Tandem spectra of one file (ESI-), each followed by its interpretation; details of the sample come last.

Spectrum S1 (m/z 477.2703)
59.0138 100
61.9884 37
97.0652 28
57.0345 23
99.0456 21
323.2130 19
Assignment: Ion formula probably C23H41O10-. Another ion of the same compound would help confirm this. The spectrum may be mixed. It comes off at 1089 s. Collision energy 30.
Fragment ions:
57.0345: C3H5O-
59.0138: C2H3O2-
97.0652: C6H9O-
99.0456: C5H7O2-

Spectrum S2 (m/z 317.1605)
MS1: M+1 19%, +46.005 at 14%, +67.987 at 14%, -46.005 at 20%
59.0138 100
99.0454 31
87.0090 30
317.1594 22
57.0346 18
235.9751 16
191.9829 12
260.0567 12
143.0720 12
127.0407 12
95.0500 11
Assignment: Ion formula probably C15H25O7-. It comes off at 1090 s. Collision energy 30.
Fragment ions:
57.0346: C3H5O-
59.0138: C2H3O2-
87.0090: C3H3O3-
95.0500: C6H7O-
99.0454: C5H7O2-
127.0407: C6H7O3-
143.0720: C7H11O3-
317.1594: C15H25O7- (precursor)

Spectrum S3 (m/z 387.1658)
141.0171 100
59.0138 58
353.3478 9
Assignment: Ion formula probably C18H27O9-. Much of the strong signal is not assigned to this ion. The spectrum may be mixed. It comes off at 1088 s. Collision energy 30.

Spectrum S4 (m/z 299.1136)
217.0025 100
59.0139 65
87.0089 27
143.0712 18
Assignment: Ion formula probably C14H19O7-. A better scan would help confirm this. The spectrum may be mixed. It comes off at 1089 s. Collision energy 30.
Fragment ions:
59.0139: C2H3O2-
87.0089: C3H3O3-
143.0712: C7H11O3-

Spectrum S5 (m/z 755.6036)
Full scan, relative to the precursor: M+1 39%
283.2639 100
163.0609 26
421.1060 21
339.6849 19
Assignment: Ion formula probably C44H83O9-. It comes off at 1089 s. Collision energy 30.
Fragment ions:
163.0609: C6H11O5-
283.2639: C18H35O2-

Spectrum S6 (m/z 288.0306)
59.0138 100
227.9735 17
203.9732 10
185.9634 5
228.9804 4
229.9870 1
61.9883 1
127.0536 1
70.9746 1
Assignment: Candidate ion formulas, none certain: C7H15NO7PS-, score 0.13. The spectrum may be mixed. It comes off at 1090 s. Collision energy 30.

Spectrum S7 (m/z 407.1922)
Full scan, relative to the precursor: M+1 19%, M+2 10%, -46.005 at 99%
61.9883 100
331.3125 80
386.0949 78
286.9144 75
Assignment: Ion formula probably C18H31O10-. Another ion of the same compound would help confirm this. Much of the strong signal is not assigned to this ion. It comes off at 1088 s. Collision energy 30.

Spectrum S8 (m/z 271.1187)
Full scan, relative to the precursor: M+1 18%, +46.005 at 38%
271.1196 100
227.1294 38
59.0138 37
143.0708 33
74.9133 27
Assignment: Ion formula probably C13H19O6-. It comes off at 1090 s. Collision energy 30.
Fragment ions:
59.0138: C2H3O2-
143.0708: C7H11O3-
227.1294: C12H19O4- (loss of CO2)
271.1196: C13H19O6- (precursor)
Possible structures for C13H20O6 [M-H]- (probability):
Asperitaconic acid B, C=C(C(=O)O)C(CCCCCCOC(C)=O)C(=O)O (9%)
6-Acetoxy-piliformic-acid, CC(=O)OCCCCCC=C(C(=O)O)C(C)C(=O)O (8%)
tensyuic acid C, C=C(C(=O)O)C(CCCCCC(=O)OCC)C(=O)O (5%)
other (78%)

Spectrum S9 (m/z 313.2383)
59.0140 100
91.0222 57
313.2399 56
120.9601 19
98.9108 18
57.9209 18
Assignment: The ion is C18H33O4-. The spectrum may be mixed. It comes off at 1089 s. Collision energy 30.

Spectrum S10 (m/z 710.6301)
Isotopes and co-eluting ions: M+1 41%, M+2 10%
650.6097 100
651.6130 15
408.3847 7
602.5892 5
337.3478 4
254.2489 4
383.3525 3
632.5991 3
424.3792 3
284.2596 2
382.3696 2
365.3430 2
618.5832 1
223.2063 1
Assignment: Tentatively the lipid Cer 41:1;O3 (C41H81NO4, [M+CH3COO]-). It comes off at 1090 s. Collision energy 30.
Fragment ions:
408.3847: C26H50NO2-
602.5892: C40H76NO2-
650.6097: C41H80NO4- (loss of C2H4O2)

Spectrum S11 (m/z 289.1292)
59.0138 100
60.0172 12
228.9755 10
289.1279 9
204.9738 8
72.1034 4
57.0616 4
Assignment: Ion formula probably C13H21O7-. A better scan would help confirm this. The spectrum may be mixed. It comes off at 1088 s. Collision energy 30.
Fragment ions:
59.0138: C2H3O2-
289.1279: C13H21O7- (precursor)

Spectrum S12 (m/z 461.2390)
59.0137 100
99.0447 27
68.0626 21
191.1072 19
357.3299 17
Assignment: Ion formula probably C22H37O10-. The spectrum may be mixed. It comes off at 1089 s. Collision energy 30.
Fragment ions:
59.0137: C2H3O2-
99.0447: C5H7O2-
191.1072: C12H15O2-

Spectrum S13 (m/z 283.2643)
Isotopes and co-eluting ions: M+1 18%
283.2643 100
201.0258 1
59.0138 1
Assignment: The ion is C18H35O2-. Possibly formed in the source. It comes off at 1088 s. Collision energy 30.

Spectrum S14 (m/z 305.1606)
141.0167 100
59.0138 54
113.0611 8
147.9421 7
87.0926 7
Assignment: The ion is C14H25O7-. Another ion of the same compound would help confirm this. Much of the strong signal is not assigned to this ion. The spectrum may be mixed. It comes off at 1089 s. Collision energy 30.

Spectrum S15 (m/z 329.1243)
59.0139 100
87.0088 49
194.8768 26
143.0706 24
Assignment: Ion formula probably C15H21O8-. A better scan would help confirm this. The spectrum may be mixed. It comes off at 1088 s. Collision energy 30.
Fragment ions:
59.0139: C2H3O2-
87.0088: C3H3O3-
143.0706: C7H11O3-

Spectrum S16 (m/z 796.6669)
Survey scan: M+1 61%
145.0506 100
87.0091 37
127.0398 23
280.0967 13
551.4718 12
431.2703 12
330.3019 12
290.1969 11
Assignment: Not annotated. It comes off at 1088 s. Collision energy 30.

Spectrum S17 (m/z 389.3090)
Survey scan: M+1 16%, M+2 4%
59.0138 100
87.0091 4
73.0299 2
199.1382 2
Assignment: Ion formula probably C22H45O3S-. A better scan would help confirm this. It comes off at 1088 s. Collision energy 30.
Fragment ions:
59.0138: C2H3O2-
87.0091: C3H3O3-

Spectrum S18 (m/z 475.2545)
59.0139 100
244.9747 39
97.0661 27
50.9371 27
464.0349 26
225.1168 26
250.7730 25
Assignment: Ion formula probably C23H39O10-. Another ion of the same compound would help confirm this. The spectrum may be mixed. It comes off at 1089 s. Collision energy 30.

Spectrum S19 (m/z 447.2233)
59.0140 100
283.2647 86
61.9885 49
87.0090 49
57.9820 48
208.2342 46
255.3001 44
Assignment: Ion formula probably C21H35O10-. The spectrum may be mixed. It comes off at 1088 s. Collision energy 30.
Fragment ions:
59.0140: C2H3O2-
87.0090: C3H3O3-

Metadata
Source: Caenorhabditis elegans
Mass spectrometer: Thermo Orbitrap ID-X Tribrid
Sample: genotype: osm-8(dr170) mutant; time: day 1 adult; medium: NGM plates with OP50, 51 mM NaCl; method: negative mode lipidomics, C18; material: whole worms (day 1 adults); sample source: C.Elegans tissue
Study: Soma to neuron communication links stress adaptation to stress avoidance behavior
